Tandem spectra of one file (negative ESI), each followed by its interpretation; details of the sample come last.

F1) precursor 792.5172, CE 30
125.9191[21]
200.2042[21]
257.2255[28]
283.2642[43] "C18H35O2-"
301.2181[100] "C20H29O2-"
397.6722[21]
550.6536[21]
553.6086[21]
Assignment: C44H75NO9P-; most likely C44H76NO9P as [M-H]-. No structure assigned. A better scan would help confirm this. Estimated probability 0.74. tR 9.8 min.
Possible structures for C44H76NO9P [M-H]- (probability): CCC=CCC=CCC=CCC=CCC=CCCCC(=O)OCC(COP(=O)(O)OCCNC(=O)CCCCC)OC(=O)CCCCCCCCCCCC: 0.09 | CCC=CCC=CCC=CCC=CCC=CCCCC(=O)OC(COC(=O)CCCCCCCCCCCCCCCCC)COP(=O)(O)OCCNC=O (in silico): 0.04 | CCC=CCC=CCC=CCC=CCC=CCCCC(=O)OC(COC(=O)CCCCCCCCCCCC)COP(=O)(O)OCCNC(=O)CCCCC: 0.03 | CCC=CCC=CCC=CCC=CCC=CCCCC(=O)OC(COC(=O)CC)COP(=O)(O)OCCNC(=O)CCCCCCCCCCCCCCC: 0.03 | not listed: 0.81

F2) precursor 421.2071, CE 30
59.0139[100] "C2H3O2-"
61.9886[56]
97.0657[52] "C6H9O-"
113.0614[38] "C6H9O2-"
Assignment: Best ion formula, uncertain: C19H33O10-. A better scan would help confirm this. Estimated probability 0.86. tR 9.8 min.

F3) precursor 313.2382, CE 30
52.0569[18]
59.0139[100] "C2H3O2-"
73.0297[18] "C3H5O2-"
87.0087[40] "C3H3O3-"
91.0221[28]
109.0579[17]
196.9555[18]
313.2389[74] "C18H33O4- (precursor)"
Assignment: Best ion formula, uncertain: C18H33O4-. Possibly formed in the source. Estimated probability 0.57. The spectrum may be mixed. tR 9.8 min.

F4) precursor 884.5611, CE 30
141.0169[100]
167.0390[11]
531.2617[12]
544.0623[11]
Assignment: Best ion formula, uncertain: C47H83NO12P-. Another ion of the same compound would help confirm this. Some main peaks are unassigned, so the spectrum may be mixed. tR 9.8 min.

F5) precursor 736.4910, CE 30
176.1421[24]
255.2340[82]
301.2182[100] "C20H29O2-"
316.8922[24]
Assignment: C41H71NO8P-; most likely C41H72NO8P as [M-H]-. No structure assigned. Likely class: Glycerophospholipids. Estimated probability 0.85. tR 9.8 min.

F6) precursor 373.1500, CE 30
59.0137[100] "C2H3O2-"
70.0431[12]
87.0086[22] "C3H3O3-"
113.0602[14] "C6H9O2-"
142.0159[13]
204.0171[12]
319.7107[14]
Assignment: Best ion formula, uncertain: C17H25O9-. A better scan would help confirm this. Estimated probability 0.83. The spectrum may be mixed. tR 9.8 min.

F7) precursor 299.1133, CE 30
59.0139[100] "C2H3O2-"
73.0296[46] "C3H5O2-"
87.0087[89] "C3H3O3-"
99.0447[39] "C5H7O2-"
115.8765[45]
217.0036[88]
Assignment: Best ion formula, uncertain: C14H19O7-. Estimated probability 0.51. The spectrum may be mixed. tR 9.8 min.

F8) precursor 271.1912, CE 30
57.0347[30] "C3H5O-"
59.0139[54] "C2H3O2-"
63.9455[21]
87.0087[30] "C3H3O3-"
152.8530[25]
164.0977[26]
183.1038[30]
213.1499[38] "C12H21O3- loss of C3H6O"
240.9003[24]
271.1925[100] "C15H27O4- (precursor)"
Assignment: The ion is C15H27O4-. A better scan would help confirm this. Estimated probability 0.96. The spectrum may be mixed. tR 9.8 min.

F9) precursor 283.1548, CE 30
52.9582[52]
57.0344[61] "C3H5O-"
59.0143[71] "C2H3O2-"
83.0499[93] "C5H7O-"
99.0448[100] "C5H7O2-"
283.1573[85] "C15H23O5- (precursor)"
Assignment: Best ion formula, uncertain: C15H23O5-. Estimated probability 0.83. The spectrum may be mixed. tR 9.8 min.

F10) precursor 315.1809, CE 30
59.0138[100] "C2H3O2-"
87.0088[15] "C3H3O3-"
255.2318[19]
315.1838[16] "C16H27O6- (precursor)"
Assignment: Best ion formula, uncertain: C16H27O6-. Estimated probability 0.66. The spectrum may be mixed. tR 9.8 min.

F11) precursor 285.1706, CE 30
59.0139[100] "C2H3O2-"
87.0089[66] "C3H3O3-"
121.0298[38] "C7H5O2-"
147.0442[31] "C9H7O2-"
285.1733[40] "C15H25O5- (precursor)"
Assignment: Best ion formula, uncertain: C15H25O5-. Estimated probability 0.76. The spectrum may be mixed. tR 9.8 min.

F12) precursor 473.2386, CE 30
59.0139[100] "C2H3O2-"
112.9850[24]
115.1448[21]
151.1055[25]
361.3782[26]
Assignment: Best ion formula, uncertain: C23H37O10-. A better scan would help confirm this. Estimated probability 0.73. The spectrum may be mixed. tR 9.8 min.

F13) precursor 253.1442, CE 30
114.9566[14]
164.8991[14]
209.1542[100] "C13H21O2- loss of CO2"
233.9446[16]
Assignment: C14H21O4-; most likely C14H22O4 as [M-H]-. No structure assigned. Estimated probability 0.87. The spectrum may be mixed. tR 9.8 min.
Possible structures for C14H22O4 [M-H]- (probability): C=C1C(=O)OC(CCCCCCCC)C1C(=O)O: 0.26 | 4-methyl-2-octyl-5-oxo-2H-furan-3-carboxylic acid, CCCCCCCCC1OC(=O)C(C)=C1C(=O)O: 0.03 | not listed: 0.71

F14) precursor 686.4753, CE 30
251.2017[100] "C16H27O2-"
255.2334[25] "C16H31O2-"
267.2330[16] "C17H31O2-"
686.4769[8] "C37H69NO8P- (precursor)"
Assignment: Tentatively the lipid PE 32:2 (C37H70NO8P, [M-H]-). Estimated probability 0.53. tR 9.8 min.

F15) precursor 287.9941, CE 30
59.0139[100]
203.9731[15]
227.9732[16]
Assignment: Ranked ion formulas (unconfirmed): C8H8N3O5P2- (score 0.69, explains 100%); C6H11NO8PS- (score 0.19, explains 89%). If right, neutral C8H9N3O5P2, [M-H]-. Assuming C8H8N3O5P2-: assigned ions: 227.9732 C6H4N3O3P2-, 203.9731 C4H4N3O3P2-, 59.0139 C2H3O2-. Losses from the precursor: C2H4O2 to 227.9732. tR 9.8 min.

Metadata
Species: Caenorhabditis elegans
Mass spectrometer: Thermo Orbitrap ID-X Tribrid
Material: whole worms (day 1 adults)
Method: negative mode lipidomics, C18
Medium: NGM plates with OP50, 51 mM NaCl
Genotype: osm-8(dr170) mutant
Time: day 1 adult
This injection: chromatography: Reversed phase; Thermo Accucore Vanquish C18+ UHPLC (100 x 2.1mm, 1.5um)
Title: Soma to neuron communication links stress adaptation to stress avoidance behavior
